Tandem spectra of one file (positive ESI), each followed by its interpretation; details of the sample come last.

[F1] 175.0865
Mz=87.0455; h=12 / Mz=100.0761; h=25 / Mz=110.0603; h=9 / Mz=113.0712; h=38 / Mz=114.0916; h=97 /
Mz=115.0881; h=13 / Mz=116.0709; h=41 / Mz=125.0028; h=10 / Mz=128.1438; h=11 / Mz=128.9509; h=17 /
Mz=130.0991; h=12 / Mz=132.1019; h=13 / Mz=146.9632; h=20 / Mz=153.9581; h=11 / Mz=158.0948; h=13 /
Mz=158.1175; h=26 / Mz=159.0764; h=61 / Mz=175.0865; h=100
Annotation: Ion formula probably C10H11N2O+. This spectrum alone may not be enough to confirm it. RT = 0.6 min

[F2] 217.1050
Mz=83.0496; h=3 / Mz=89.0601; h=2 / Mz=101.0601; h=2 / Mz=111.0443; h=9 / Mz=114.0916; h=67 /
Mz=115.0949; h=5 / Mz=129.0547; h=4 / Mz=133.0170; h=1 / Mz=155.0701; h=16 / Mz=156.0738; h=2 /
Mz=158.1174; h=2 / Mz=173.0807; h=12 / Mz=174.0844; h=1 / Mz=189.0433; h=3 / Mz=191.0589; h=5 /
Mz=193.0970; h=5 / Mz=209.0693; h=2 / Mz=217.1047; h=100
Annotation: No confident formula. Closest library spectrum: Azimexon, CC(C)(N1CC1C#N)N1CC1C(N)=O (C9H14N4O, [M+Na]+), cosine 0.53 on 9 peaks; too weak to name it. RT = 0.6 min

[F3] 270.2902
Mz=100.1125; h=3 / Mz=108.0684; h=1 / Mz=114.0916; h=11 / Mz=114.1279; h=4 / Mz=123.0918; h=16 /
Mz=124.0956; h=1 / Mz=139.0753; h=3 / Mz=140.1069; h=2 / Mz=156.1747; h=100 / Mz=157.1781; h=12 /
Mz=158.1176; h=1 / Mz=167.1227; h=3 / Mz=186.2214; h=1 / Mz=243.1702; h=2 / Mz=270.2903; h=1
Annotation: Ion formula probably C16H36N3+. Confidence 0.61. RT = 0.6 min.
Peaks: 156.1747 = C10H22N+ | 270.2903 = precursor

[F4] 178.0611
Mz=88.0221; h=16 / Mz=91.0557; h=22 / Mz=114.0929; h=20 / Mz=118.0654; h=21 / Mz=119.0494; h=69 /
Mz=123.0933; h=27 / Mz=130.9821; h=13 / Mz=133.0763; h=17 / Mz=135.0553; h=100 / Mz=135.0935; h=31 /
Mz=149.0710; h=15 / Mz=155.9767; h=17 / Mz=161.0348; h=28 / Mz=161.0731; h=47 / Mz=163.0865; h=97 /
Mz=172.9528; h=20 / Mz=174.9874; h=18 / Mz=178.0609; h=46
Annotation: Ion formula C8H8N3O2+; adduct and structure open. RT = 0.6 min

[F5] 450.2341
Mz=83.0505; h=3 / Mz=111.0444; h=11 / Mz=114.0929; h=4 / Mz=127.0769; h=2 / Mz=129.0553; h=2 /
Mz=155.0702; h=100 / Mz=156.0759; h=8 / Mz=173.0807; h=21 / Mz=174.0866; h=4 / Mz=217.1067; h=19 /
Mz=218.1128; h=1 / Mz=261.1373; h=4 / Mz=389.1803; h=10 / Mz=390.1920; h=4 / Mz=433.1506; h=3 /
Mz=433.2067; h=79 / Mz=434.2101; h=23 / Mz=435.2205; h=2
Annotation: Likely 1,4,7,14,17,20-hexaoxacyclohexacosane-8,13,21,26-tetrone, O=C1CCCCC(=O)OCCOCCOC(=O)CCCCC(=O)OCCOCCO1 (C20H32O10, [M+NH4]+). Class: Carboxylic acids and derivatives. Confidence 0.74. RT = 0.7 min.
Peaks: 111.0444 = C6H7O2+ | 173.0807 = C8H13O4+ | 217.1067 = C10H17O5+ | 389.1803 = C18H29O9+ | 433.2067 = C20H33O10+
Candidates for C20H32O10 [M+NH4]+, with the chance of each: 1,4,7,14,17,20-hexaoxacyclohexacosane-8,13,21,26-tetrone, O=C1CCCCC(=O)OCCOCCOC(=O)CCCCC(=O)OCCOCCO1 (0.74) | none of these (0.26)

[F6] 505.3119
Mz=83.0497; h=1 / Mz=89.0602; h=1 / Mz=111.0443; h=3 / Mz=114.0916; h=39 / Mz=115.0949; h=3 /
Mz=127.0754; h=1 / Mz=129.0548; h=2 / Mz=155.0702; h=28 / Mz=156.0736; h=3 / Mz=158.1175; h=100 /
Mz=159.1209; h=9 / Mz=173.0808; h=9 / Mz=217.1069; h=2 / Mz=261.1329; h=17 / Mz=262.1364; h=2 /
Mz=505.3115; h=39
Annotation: Ion formula probably C24H45N2O9+. Confidence 0.50. RT = 0.7 min.
Peaks: 114.0916 = C6H12NO+ | 158.1175 = C8H16NO2+ | 173.0808 = C8H13O4+ | 261.1329 = C12H21O6+ | 505.3115 = precursor

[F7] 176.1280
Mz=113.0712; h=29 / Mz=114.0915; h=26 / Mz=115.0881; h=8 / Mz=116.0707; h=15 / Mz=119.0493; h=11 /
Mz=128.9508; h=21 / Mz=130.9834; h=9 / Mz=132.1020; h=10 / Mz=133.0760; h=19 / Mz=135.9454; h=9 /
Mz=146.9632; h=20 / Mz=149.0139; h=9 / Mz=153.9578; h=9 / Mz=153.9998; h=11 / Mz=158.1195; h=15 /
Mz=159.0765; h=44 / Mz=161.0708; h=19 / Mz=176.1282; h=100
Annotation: Ion C8H18NO3+, likely [M+H]+ of C8H17NO3; structure open. RT = 0.7 min

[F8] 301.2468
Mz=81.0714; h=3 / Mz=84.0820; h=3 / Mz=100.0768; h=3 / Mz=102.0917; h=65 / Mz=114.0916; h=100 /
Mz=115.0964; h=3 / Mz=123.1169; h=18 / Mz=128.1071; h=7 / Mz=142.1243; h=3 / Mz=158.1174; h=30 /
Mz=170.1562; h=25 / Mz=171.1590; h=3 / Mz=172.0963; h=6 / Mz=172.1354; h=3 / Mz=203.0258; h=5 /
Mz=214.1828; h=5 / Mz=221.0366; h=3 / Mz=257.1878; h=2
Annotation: By mass alone: 123.1169 C9H15+. Formula candidates: C16H33N2O3+ 0.28. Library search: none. RT = 0.7 min

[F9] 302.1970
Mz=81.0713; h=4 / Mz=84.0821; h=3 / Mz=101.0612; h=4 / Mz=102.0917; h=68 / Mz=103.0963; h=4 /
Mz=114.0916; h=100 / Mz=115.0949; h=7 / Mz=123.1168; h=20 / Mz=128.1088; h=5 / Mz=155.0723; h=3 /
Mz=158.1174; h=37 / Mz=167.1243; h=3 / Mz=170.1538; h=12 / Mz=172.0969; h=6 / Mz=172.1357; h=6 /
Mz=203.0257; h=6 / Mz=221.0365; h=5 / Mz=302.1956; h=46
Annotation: Ion C15H28NO5+, likely [M+H]+ of C15H27NO5; structure open. A better scan would help confirm this. Confidence 0.72. RT = 0.7 min.
Peaks: 102.0917 = C5H12NO+ | 114.0916 = C6H12NO+ | 123.1168 = C9H15+ | 158.1174 = C8H16NO2+ | 170.1538 = C10H20NO+ | 172.0969 = C8H14NO3+ | 302.1956 = precursor
Candidates for C15H27NO5 [M+H]+, with the chance of each: CC1(C)CC(O)CC(C)(C)N1CCOC(=O)CCC(=O)O (0.38) | none of these (0.62)

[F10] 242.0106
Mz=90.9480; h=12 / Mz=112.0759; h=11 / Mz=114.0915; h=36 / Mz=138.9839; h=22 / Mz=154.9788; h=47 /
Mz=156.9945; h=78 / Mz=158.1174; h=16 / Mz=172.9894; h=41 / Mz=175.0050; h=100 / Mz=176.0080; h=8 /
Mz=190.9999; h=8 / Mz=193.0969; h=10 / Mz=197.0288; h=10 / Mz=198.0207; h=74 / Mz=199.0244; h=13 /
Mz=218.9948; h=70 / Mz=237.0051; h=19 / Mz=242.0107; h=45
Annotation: Likely iron adduct ion: FeC8H12NO4+. Confidence 0.91. RT = 0.7 min

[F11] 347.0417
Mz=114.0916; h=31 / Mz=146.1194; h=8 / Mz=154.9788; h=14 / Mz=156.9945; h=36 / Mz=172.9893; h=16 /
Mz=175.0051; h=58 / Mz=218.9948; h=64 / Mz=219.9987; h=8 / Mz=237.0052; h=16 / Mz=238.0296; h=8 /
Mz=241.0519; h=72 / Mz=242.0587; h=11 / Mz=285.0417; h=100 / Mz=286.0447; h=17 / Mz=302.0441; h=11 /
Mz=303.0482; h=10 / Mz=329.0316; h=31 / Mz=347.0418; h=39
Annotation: Reads as metal adduct ion. Confidence 0.59. RT = 0.8 min

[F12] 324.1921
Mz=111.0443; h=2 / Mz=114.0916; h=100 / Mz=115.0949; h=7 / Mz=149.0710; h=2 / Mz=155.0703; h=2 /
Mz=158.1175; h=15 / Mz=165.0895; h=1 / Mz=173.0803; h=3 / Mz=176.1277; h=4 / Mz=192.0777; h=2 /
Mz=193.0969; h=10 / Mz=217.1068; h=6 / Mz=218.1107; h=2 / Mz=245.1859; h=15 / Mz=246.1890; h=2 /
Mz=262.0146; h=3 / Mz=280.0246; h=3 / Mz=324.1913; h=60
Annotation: Ion C16H26N3O4+, likely [M+H]+ of C16H25N3O4; structure open. Confidence 0.89. RT = 0.8 min.
Peaks: 114.0916 = C6H12NO+ | 158.1175 = C8H16NO2+ | 176.1277 = C8H18NO3+ | 193.0969 = C10H13N2O2+ | 324.1913 = precursor

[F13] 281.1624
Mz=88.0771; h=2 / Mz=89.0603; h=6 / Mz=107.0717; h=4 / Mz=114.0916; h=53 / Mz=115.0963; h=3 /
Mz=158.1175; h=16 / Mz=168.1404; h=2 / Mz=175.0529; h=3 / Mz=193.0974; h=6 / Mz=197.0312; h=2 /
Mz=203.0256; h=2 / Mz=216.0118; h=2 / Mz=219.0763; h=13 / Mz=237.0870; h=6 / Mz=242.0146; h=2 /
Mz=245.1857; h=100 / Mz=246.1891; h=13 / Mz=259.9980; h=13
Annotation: Mass differences fit HCl to 245.1857. By mass alone: 89.0603 C4H9O2+. No confident formula. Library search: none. RT = 0.8 min

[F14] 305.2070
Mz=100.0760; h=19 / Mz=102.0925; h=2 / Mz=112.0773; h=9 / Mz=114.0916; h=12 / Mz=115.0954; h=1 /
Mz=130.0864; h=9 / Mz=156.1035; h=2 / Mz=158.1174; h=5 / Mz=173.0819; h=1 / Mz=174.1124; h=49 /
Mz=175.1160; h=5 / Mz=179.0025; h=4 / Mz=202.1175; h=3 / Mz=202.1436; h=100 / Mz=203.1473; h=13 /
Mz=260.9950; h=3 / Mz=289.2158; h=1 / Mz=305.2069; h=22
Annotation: Formula candidates: C14H29N2O5+ 0.67. The first would be C14H28N2O5 as [M+H]+. Under C14H29N2O5+: fragments: 202.1436 C10H20NO3+, 174.1124 C8H16NO3+, 158.1174 C8H16NO2+, 130.0864 C6H12NO2+, 114.0916 C6H12NO+, 100.0760 C5H10NO+. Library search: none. RT = 0.8 min

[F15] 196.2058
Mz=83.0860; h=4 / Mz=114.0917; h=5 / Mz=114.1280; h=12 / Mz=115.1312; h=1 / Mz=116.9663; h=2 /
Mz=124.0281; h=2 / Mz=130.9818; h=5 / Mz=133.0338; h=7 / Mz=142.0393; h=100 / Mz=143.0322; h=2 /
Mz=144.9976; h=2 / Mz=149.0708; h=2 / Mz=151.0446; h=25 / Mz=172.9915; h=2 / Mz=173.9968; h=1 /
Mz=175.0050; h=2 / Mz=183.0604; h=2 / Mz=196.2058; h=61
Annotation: Ion formula probably C13H26N+. A better scan would help confirm this. Much of the strong signal is not assigned to this ion. RT = 0.8 min

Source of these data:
Organism: Homo sapiens
Instrument: Q Exactive
Preparation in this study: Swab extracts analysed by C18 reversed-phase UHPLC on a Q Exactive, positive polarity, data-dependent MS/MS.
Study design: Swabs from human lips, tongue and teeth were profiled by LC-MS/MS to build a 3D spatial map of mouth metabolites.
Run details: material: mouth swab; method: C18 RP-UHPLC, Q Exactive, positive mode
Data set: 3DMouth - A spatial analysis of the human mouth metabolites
Tags: Human, Swab, Mouth, Teeth
MassIVE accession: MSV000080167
